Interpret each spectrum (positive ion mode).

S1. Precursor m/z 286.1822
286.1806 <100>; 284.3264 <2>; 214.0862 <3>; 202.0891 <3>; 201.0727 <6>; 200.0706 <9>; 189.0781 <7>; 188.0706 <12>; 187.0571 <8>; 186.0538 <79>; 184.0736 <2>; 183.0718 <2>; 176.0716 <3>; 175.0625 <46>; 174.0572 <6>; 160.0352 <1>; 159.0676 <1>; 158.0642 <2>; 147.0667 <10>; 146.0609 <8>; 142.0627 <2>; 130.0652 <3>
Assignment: Probably not a sample metabolite as such: calcium adduct ion, CaC15H29NNa+. Confidence 0.79. Eluted at 297 s.

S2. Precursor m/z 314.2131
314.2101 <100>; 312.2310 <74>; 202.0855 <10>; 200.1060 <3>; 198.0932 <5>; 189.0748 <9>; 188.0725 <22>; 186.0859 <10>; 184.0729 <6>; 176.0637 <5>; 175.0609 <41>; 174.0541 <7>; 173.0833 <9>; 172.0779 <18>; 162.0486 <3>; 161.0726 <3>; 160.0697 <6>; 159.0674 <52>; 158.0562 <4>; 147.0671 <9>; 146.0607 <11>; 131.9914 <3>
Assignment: Ion C20H28NO2+, likely [M+H]+ of C20H27NO2; structure open. Confidence 0.88. Eluted at 297 s.
Fragment ions: 314.2101 = precursor; 202.0855 = C12H12NO2+; 200.1060 = C13H14NO+; 198.0932 = C13H12NO+; 188.0725 = C11H10NO2+; 174.0541 = C10H8NO2+; 146.0607 = C9H8NO+
Ranked candidates for C20H27NO2 [M+H]+: 1-hydroxy-2-[(Z)-undec-4-enyl]quinolin-4-one, CCCCCCC=CCCCc1cc(=O)c2ccccc2n1O (0.27); 1-methoxy-3-methyl-2-[(E)-non-2-enyl]quinolin-4-one, CCCCCCC=CCc1c(C)c(=O)c2ccccc2n1OC (0.04); not listed (0.69)

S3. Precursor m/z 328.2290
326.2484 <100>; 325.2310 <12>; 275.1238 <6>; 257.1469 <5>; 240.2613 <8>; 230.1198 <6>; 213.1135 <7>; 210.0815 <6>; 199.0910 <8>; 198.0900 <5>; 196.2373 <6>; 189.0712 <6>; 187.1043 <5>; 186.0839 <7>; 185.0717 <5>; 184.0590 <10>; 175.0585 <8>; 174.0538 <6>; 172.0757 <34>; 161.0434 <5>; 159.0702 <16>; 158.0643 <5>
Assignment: Tentative composition C21H30NO2+. This scan alone may not settle the call. Much of the strong signal is not assigned to this ion. Eluted at 299 s.

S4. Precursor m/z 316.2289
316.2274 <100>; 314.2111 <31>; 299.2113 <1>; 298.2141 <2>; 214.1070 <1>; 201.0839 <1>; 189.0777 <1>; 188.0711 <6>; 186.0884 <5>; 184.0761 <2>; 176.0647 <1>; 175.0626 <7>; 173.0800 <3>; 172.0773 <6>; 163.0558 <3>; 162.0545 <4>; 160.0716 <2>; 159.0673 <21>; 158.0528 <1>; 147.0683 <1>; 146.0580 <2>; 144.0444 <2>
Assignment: Tentative composition C20H30NO2+. Confidence 0.77. Eluted at 303 s.
Fragment ions: 316.2274 = precursor; 298.2141 = C20H28NO+; 188.0711 = C11H10NO2+; 172.0773 = C11H10NO+; 163.0558 = C13H7+; 162.0545 = C9H8NO2+; 144.0444 = C9H6NO+

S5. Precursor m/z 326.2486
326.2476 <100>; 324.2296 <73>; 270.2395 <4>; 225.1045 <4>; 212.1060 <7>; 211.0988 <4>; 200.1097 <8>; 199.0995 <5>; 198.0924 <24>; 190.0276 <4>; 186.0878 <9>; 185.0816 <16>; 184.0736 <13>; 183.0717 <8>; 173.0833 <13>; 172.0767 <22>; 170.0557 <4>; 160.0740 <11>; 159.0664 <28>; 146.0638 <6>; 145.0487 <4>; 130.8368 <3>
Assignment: Ion C22H32NO+, likely [M+H]+ of C22H31NO; structure open. Likely class: Quinolines and derivatives. Confidence 0.96. Eluted at 306 s.
Fragment ions: 326.2476 = precursor; 212.1060 = C14H14NO+; 198.0924 = C13H12NO+; 184.0736 = C12H10NO+; 172.0767 = C11H10NO+; 160.0740 = C10H10NO+
Ranked candidates for C22H31NO [M+H]+: 2-[(E)-tridec-4-enyl]-1H-quinolin-4-one, CCCCCCCCC=CCCCc1cc(=O)c2ccccc2[nH]1 (0.30); 3-[(E)-dodec-1-enyl]-2-methyl-1H-quinolin-4-one, CCCCCCCCCCC=Cc1c(C)[nH]c2ccccc2c1=O (0.05); not listed (0.65)

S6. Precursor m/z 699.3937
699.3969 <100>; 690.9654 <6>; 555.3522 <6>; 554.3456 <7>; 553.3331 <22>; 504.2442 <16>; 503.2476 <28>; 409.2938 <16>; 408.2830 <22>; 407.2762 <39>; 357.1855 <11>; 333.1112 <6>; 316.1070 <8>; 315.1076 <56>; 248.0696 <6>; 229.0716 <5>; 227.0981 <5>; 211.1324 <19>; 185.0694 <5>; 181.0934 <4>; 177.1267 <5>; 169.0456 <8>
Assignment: Ion C34H60NaO13+, likely [M+Na]+ of C34H60O13; structure open. Confidence 0.94. Eluted at 312 s.
Fragment ions: 699.3969 = precursor; 553.3331 = C28H50NaO9+; 229.0716 = C10H13O6+; 169.0456 = C6H10NaO4+
Ranked candidates for C34H60O13 [M+Na]+: CCCCCCCC=CC(CC(=O)O)OC(=O)CC(CCCCCCC)OC1OC(C)C(O)C(O)C1OC1OC(C)C(O)C(O)C1O (in silico) (0.12); not listed (0.88)

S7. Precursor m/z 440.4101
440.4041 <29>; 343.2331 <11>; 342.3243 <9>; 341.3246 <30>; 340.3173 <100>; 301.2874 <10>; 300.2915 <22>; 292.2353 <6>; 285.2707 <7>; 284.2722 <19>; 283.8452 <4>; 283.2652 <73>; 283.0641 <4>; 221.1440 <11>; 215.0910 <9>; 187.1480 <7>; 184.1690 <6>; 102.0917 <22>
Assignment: Ion C27H54NO3+, likely [M+H]+ of C27H53NO3; structure open. This scan alone may not settle the call. Confidence 0.77. Eluted at 314 s.
Fragment ions: 340.3173 = C21H42NO2+; 300.2915 = C18H38NO2+; 283.2652 = C18H35O2+; 187.1480 = C14H19+; 184.1690 = C11H22NO+; 102.0917 = C5H12NO+
Ranked candidates for C27H53NO3 [M+H]+: CCCCCCCCCCCCCCCC(=O)OCCN1C(C)(C)CC(O)CC1(C)C (in silico) (0.15); not listed (0.85)

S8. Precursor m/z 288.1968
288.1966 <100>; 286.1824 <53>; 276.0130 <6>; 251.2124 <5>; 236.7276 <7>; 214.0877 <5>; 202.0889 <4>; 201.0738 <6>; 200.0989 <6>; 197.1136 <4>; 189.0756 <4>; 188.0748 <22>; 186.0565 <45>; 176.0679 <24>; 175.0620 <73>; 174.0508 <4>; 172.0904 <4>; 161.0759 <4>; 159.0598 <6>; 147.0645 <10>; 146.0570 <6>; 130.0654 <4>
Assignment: The ion is C18H26NO2+. This scan alone may not settle the call. Eluted at 315 s.

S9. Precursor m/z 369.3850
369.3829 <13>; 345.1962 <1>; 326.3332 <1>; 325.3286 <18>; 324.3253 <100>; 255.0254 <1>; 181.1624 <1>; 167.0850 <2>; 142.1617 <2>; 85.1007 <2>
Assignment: [M+H]+ of C23H48N2O; probably Stearamidopropyl dimethylamine, CCCCCCCCCCCCCCCCCC(=O)NCCCN(C)C or a near isomer. Likely class: Fatty Acyls. Confidence 0.80. Eluted at 318 s.
Fragment ions: 369.3829 = precursor; 324.3253 = C21H42NO+
Ranked candidates for C23H48N2O [M+H]+: Stearamidopropyl dimethylamine, CCCCCCCCCCCCCCCCCC(=O)NCCCN(C)C (0.80); not listed (0.20)

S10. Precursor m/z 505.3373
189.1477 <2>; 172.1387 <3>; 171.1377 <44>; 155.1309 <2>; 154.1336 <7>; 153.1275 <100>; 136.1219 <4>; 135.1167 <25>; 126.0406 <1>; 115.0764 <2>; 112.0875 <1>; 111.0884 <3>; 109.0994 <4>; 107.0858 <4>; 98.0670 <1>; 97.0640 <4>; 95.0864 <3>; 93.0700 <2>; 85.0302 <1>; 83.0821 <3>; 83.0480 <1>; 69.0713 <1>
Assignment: [M+H]+ of C26H48O9; probably Rha-C10-C10, CCCCCCCC(CC(=O)O)OC(=O)CC(CCCCCCC)OC1OC(C)C(O)C(O)C1O or a near isomer. Likely class: Fatty Acyls. Confidence 0.79. Eluted at 318 s.
Fragment ions: 171.1377 = C10H19O2+; 153.1275 = C10H17O+; 135.1167 = C10H15+; 97.0640 = C6H9O+
Ranked candidates for C26H48O9 [M+H]+: Rha-C10-C10, CCCCCCCC(CC(=O)O)OC(=O)CC(CCCCCCC)OC1OC(C)C(O)C(O)C1O (0.79); not listed (0.21)

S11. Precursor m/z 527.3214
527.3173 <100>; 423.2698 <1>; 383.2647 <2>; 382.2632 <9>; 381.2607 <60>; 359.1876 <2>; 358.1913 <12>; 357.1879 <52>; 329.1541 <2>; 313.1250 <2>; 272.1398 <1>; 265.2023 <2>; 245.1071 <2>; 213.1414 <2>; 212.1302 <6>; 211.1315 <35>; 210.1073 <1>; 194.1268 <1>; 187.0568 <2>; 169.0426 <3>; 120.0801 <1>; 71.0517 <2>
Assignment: [M+Na]+ of C26H48O9; probably Rha-C10-C10, CCCCCCCC(CC(=O)O)OC(=O)CC(CCCCCCC)OC1OC(C)C(O)C(O)C1O or a near isomer. Confidence 0.80. Eluted at 320 s.
Fragment ions: 527.3173 = precursor; 381.2607 = C20H38NaO5+
Ranked candidates for C26H48O9 [M+Na]+: Rha-C10-C10, CCCCCCCC(CC(=O)O)OC(=O)CC(CCCCCCC)OC1OC(C)C(O)C(O)C1O (0.80); not listed (0.20)

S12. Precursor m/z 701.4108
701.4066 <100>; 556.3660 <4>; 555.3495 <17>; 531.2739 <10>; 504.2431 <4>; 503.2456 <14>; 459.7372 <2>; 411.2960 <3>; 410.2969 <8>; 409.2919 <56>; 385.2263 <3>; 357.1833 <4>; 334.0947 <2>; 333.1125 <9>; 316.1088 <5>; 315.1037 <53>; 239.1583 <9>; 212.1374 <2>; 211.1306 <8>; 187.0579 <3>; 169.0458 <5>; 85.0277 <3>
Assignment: [M+Na]+ of C34H62O13; a weak lead is CCCCCCCCCC(CC(=O)O)OC(=O)CC(CCCCCCC)OC1OC(C)C(O)C(O)C1OC1OC(C)C(O)C(O)C1O or something close to it. Likely class: Fatty Acyls. Confidence 0.52. Eluted at 324 s.
Fragment ions: 701.4066 = precursor; 555.3495 = C28H52NaO9+; 385.2263 = C20H33O7+; 169.0458 = C6H10NaO4+
Ranked candidates for C34H62O13 [M+Na]+: CCCCCCCCCC(CC(=O)O)OC(=O)CC(CCCCCCC)OC1OC(C)C(O)C(O)C1OC1OC(C)C(O)C(O)C1O (0.38); not listed (0.62)

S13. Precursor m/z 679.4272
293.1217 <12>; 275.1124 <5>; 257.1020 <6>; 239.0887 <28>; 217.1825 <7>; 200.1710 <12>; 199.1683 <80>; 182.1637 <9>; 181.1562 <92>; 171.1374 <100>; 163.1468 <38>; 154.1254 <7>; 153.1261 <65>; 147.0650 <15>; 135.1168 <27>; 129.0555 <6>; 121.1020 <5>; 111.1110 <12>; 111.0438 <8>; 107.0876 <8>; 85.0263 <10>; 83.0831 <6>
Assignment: [M+H]+ of C34H62O13; a weak lead is CCCCCCCCCC(CC(=O)OC(CCCCCCC)CC(=O)O)OC1OC(C)C(O)C(O)C1OC1OC(C)C(O)C(O)C1O or something close to it. Likely class: Fatty Acyls. Confidence 0.52. Eluted at 324 s.
Fragment ions: 293.1217 = C12H21O8+; 275.1124 = C12H19O7+; 257.1020 = C12H17O6+; 239.0887 = C12H15O5+; 199.1683 = C12H23O2+; 171.1374 = C10H19O2+; 163.1468 = C12H19+; 153.1261 = C10H17O+; 147.0650 = C6H11O4+; 135.1168 = C10H15+; 129.0555 = C6H9O3+; 121.1020 = C9H13+; 111.0438 = C6H7O2+
Ranked candidates for C34H62O13 [M+H]+: CCCCCCCCCC(CC(=O)OC(CCCCCCC)CC(=O)O)OC1OC(C)C(O)C(O)C1OC1OC(C)C(O)C(O)C1O (0.18); CCCCCCCCCC(CC(=O)O)OC(=O)CC(CCCCCCC)OC1OC(C)C(O)C(O)C1OC1OC(C)C(O)C(O)C1O (0.14); not listed (0.68)

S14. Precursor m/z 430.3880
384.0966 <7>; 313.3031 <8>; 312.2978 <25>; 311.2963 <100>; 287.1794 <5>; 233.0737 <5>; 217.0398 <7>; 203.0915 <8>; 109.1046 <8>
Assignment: [M]+ of C25H52NO4; a weak lead is bis(2-hydroxyethyl)-methyl-(2-octadecanoyloxyethyl)azanium, CCCCCCCCCCCCCCCCCC(=O)OCC[N+](C)(CCO)CCO or something close to it. Confidence 0.60. Eluted at 328 s.
Fragment ions: 311.2963 = C20H39O2+
Ranked candidates: bis(2-hydroxyethyl)-methyl-(2-octadecanoyloxyethyl)azanium, CCCCCCCCCCCCCCCCCC(=O)OCC[N+](C)(CCO)CCO as [M]+ (0.60); 2-(2-prop-2-enoxyethoxy)ethyl octadecanoate, C=CCOCCOCCOC(=O)CCCCCCCCCCCCCCCCC as [M+NH4]+ (0.04); 2-[2-[2-(methylamino)ethoxy]ethoxy]ethyl octadecanoate, CCCCCCCCCCCCCCCCCC(=O)OCCOCCOCCNC as [M+H]+ (0.03); not listed (0.33)

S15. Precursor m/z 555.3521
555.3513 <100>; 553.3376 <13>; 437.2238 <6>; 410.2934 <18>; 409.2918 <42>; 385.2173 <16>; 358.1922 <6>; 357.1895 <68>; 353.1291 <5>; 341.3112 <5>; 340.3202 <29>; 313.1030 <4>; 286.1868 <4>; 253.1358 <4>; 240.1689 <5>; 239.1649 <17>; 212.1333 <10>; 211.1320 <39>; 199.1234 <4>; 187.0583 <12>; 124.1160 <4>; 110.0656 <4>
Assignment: [M+Na]+ of C28H52O9; a weak lead is CCCCCCCCCC(CC(=O)O)OC(=O)CC(CCCCCCC)OC1OC(C)C(O)C(O)C1O or something close to it. Likely class: Fatty Acyls. Confidence 0.51. Eluted at 342 s.
Fragment ions: 555.3513 = precursor; 409.2918 = C22H42NaO5+; 385.2173 = C18H34NaO7+; 239.1649 = C14H23O3+
Ranked candidates for C28H52O9 [M+Na]+: CCCCCCCCCC(CC(=O)O)OC(=O)CC(CCCCCCC)OC1OC(C)C(O)C(O)C1O (0.41); CCCCCCCCCC(CC(=O)OC(CCCCCCC)CC(=O)O)OC1OC(C)C(O)C(O)C1O (0.14); not listed (0.45)

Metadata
Organism: Pseudomonas aeruginosa
Instrument: microTOF LC
Genotype: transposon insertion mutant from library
Strain: PA14
Extract: ethyl acetate/methanol
Project: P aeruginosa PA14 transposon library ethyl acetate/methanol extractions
Tags: proteomics
